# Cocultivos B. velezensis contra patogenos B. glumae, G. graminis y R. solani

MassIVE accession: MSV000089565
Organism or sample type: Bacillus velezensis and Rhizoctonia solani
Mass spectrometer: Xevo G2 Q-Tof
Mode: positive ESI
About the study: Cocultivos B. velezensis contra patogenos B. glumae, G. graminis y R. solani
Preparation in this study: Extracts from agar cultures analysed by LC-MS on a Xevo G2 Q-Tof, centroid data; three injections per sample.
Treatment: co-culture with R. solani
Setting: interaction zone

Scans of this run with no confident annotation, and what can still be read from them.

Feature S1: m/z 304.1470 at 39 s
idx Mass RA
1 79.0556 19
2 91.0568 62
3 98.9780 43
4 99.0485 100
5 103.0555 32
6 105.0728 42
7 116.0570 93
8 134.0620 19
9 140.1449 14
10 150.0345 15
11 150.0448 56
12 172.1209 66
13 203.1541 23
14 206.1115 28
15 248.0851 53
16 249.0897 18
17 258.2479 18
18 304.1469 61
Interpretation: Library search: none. No confident formula. Low-mass fragments fit 140.1449 C9H18N+, 103.0555 C8H7+.

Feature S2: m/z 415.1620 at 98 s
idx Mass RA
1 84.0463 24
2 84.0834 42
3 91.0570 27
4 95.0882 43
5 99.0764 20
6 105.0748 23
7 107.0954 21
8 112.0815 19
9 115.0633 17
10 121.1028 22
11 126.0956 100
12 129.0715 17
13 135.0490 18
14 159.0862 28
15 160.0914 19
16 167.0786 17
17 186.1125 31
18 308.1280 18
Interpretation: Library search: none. No confident formula. Low-mass fragments fit 129.0715 C10H9+, 121.1028 C9H13+.

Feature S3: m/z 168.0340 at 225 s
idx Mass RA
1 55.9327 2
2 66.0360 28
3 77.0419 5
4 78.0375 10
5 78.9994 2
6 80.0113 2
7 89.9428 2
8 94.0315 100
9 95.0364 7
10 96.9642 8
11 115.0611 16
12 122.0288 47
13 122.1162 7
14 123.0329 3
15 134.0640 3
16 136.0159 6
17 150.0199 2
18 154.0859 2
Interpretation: Ion formula probably C4H10NO4S+. A better scan would help confirm this.

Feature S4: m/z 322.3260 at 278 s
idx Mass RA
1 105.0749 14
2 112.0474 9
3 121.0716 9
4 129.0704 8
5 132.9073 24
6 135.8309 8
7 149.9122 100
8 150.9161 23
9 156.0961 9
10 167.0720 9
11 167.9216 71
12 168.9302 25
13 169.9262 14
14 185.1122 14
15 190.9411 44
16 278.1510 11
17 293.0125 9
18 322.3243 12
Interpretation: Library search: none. No confident formula.

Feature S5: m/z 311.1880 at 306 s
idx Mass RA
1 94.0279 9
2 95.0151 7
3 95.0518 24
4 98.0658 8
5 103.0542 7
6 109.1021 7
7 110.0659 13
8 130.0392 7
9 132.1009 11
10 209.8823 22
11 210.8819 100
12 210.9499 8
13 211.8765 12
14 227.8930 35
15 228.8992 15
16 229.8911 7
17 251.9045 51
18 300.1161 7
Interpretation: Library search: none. No confident formula. Low-mass fragments fit 109.1021 C8H13+, 103.0542 C8H7+.

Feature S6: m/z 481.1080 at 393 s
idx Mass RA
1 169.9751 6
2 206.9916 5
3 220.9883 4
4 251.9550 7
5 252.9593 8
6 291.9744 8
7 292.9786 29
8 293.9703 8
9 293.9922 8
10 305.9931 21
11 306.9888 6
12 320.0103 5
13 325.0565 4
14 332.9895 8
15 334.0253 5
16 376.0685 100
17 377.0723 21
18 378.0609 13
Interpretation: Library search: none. Ranked ion formulas (unconfirmed): C22H20F3N2O5S+, score 0.66. Top candidate: [M+H]+ of C22H19F3N2O5S. Under C22H20F3N2O5S+: fragment formulas: 376.0685 C18H15FNO5S+, 293.9703 C9H3F3NO5S+.

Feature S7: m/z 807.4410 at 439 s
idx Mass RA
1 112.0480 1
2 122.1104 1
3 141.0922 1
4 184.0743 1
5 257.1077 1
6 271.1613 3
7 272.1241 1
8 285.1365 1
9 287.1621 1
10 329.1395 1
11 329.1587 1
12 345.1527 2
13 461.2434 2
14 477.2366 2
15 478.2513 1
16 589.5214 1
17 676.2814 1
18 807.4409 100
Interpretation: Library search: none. No confident formula. Low-mass fragments fit 141.0922 C8H13O2+.

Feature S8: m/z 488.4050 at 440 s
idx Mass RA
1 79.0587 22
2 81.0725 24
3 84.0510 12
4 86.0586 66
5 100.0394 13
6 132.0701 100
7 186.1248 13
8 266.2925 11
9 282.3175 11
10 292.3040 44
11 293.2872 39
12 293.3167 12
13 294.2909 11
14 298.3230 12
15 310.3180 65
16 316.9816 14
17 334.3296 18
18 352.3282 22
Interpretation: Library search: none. No confident formula. Low-mass fragments fit 100.0394 C4H6NO2+.

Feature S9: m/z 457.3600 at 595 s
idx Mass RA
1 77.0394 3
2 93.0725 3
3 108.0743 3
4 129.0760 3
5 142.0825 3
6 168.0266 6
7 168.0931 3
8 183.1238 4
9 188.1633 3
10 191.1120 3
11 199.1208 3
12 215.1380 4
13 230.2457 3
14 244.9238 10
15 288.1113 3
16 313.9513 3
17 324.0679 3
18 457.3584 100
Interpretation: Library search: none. No confident formula. Low-mass fragments fit 77.0394 C6H5+.

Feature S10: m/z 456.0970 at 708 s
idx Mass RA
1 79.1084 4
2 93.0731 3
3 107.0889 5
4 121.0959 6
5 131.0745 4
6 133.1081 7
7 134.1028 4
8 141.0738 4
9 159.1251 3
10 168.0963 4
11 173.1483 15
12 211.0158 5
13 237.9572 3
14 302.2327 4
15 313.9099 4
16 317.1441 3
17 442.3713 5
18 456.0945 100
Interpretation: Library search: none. No confident formula. Low-mass fragments fit 159.1251 C6H15N4O+.

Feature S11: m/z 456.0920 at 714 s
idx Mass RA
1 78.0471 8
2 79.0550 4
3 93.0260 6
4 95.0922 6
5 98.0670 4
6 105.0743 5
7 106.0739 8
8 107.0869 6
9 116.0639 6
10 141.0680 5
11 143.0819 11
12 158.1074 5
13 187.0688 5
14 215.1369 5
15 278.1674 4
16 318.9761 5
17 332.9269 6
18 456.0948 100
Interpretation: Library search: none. No confident formula. Low-mass fragments fit 143.0819 C6H11N2O2+, 107.0869 C8H11+, 79.0550 C6H7+.
